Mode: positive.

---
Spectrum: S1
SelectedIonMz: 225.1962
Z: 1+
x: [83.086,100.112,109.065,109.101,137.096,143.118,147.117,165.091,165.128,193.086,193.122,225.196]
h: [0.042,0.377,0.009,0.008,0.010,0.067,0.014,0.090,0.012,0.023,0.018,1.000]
Likely Dicyclohexylurea, O=C(NC1CCCCC1)NC1CCCCC1 (C13H24N2O, [M+H]+). Retention 8.4 min.
Ranked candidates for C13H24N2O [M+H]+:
- Dicyclohexylurea, O=C(NC1CCCCC1)NC1CCCCC1 (0.71)
- something else (0.29)
Peak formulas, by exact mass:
- 225.196 C13H25N2O+ precursor
- 143.118 C7H15N2O+ (*NC(=O)NC1CCCCC1)
- 100.112 C6H14N+ (*NC1CCCCC1)
- 83.086 C6H11+ (*C1CCCCC1)

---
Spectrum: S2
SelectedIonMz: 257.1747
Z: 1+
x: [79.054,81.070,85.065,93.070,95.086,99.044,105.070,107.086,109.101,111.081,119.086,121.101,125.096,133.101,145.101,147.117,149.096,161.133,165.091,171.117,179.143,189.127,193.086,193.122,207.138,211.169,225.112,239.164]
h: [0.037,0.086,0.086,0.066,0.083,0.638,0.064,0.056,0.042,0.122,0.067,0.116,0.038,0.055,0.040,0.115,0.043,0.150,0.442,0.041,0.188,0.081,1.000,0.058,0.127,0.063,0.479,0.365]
Likely formula C14H24O4 ([M+H]+, ion C14H25O4+). Much of the strong signal is not assigned to this ion. Retention 8.4 min.

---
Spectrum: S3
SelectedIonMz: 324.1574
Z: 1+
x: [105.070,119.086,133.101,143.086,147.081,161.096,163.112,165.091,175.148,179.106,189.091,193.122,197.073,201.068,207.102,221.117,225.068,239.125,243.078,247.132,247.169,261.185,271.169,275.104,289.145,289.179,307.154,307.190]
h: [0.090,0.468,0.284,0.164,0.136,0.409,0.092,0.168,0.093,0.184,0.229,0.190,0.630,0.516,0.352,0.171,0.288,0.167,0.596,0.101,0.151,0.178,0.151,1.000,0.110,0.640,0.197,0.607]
Likely calcium adduct ion: CaC12H27N3O3Na+. Retention 8.5 min.

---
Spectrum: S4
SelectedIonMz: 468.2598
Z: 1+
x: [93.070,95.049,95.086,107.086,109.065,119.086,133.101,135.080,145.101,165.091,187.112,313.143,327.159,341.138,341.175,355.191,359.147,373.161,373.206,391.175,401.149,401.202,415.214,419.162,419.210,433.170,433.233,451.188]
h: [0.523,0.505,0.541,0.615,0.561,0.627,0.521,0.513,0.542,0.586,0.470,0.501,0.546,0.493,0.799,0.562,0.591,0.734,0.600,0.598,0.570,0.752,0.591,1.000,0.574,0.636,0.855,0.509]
Ion formula C24H38NO8+; adduct and structure open. Retention 8.5 min.
Peak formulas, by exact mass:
- 391.175 C21H27O7+ (C3H11NO lost)
- 355.191 C22H27O4+ (C2H11NO4 lost)
- 341.175 C21H25O4+ (C3H13NO4 lost)
- 187.112 C13H15O+
- 165.091 C10H13O2+
- 145.101 C11H13+
- 135.080 C9H11O+
- 133.101 C10H13+
- 119.086 C9H11+
- 109.065 C7H9O+
- 107.086 C8H11+
- 95.086 C7H11+
- 95.049 C6H7O+
- 93.070 C7H9+

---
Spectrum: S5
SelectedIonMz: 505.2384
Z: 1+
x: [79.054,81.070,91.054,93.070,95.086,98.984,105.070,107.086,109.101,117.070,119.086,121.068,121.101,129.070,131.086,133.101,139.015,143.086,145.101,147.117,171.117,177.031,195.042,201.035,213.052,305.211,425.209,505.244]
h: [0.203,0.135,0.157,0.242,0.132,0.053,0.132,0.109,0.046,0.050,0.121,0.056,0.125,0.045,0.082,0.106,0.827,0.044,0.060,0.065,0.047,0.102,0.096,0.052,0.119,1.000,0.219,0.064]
Low-mass fragments fit 147.117 C11H15+, 145.101 C11H13+, 133.101 C10H13+, 131.086 C10H11+, 121.101 C9H13+, 119.086 C9H11+, 117.070 C9H9+, 107.086 C8H11+, 105.070 C8H9+, 95.086 C7H11+, 93.070 C7H9+, 91.054 C7H7+, 81.070 C6H9+, 79.054 C6H7+. Often a marker: 91.054 (benzyl or tropylium); isomers are possible. Retention 8.6 min.

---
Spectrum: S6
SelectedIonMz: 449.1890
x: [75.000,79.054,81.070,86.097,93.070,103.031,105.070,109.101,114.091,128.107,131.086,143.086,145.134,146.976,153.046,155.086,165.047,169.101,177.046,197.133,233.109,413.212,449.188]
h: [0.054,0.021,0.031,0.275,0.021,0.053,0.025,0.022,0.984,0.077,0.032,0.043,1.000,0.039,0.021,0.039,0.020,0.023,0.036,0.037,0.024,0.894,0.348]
Neutral losses: HCl to 413.212. Low-mass fragments fit 145.134 C7H17N2O+, 128.107 C7H14NO+, 114.091 C6H12NO+, 86.097 C5H12N+. Often a marker: 86.097 (leucine or isoleucine immonium); isomers are possible. Retention 8.6 min.

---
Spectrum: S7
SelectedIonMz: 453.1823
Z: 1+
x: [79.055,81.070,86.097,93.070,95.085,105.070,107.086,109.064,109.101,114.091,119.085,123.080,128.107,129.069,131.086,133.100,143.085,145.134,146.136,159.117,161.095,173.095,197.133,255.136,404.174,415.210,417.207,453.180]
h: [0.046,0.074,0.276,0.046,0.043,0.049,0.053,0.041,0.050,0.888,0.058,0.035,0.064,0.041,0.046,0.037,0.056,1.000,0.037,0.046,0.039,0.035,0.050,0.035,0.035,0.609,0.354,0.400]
Neutral losses: HCl to 417.207. Low-mass fragments fit 145.134 C7H17N2O+, 143.085 C11H11+, 128.107 C7H14NO+, 119.085 C9H11+, 114.091 C6H12NO+, 109.101 C8H13+, 107.086 C8H11+, 86.097 C5H12N+, 81.070 C6H9+. Often a marker: 86.097 (leucine or isoleucine immonium); isomers are possible. Retention 8.6 min.

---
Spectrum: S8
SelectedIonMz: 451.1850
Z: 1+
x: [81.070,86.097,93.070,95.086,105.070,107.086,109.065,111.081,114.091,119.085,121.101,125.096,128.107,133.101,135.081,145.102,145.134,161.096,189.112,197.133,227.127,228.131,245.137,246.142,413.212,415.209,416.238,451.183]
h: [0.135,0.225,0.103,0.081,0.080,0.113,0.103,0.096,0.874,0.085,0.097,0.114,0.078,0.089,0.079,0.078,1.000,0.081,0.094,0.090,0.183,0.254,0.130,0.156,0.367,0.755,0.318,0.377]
Neutral losses: HCl to 415.209. Low-mass fragments fit 145.134 C7H17N2O+, 135.081 C9H11O+, 133.101 C10H13+, 128.107 C7H14NO+, 125.096 C8H13O+, 121.101 C9H13+, 119.085 C9H11+, 114.091 C6H12NO+, 111.081 C7H11O+, 109.065 C7H9O+, 107.086 C8H11+, 105.070 C8H9+, 95.086 C7H11+, 93.070 C7H9+, 86.097 C5H12N+, 81.070 C6H9+. Often a marker: 86.097 (leucine or isoleucine immonium); isomers are possible. Retention 8.7 min.

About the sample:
Source given for the study: Ocean Environmental Samples
Mass spectrometer: Q Exactive
Method: Q Exactive LC-MS
Data set: 220420 PlumesBlooms EnvMetabOrbi
Tags: Ocean
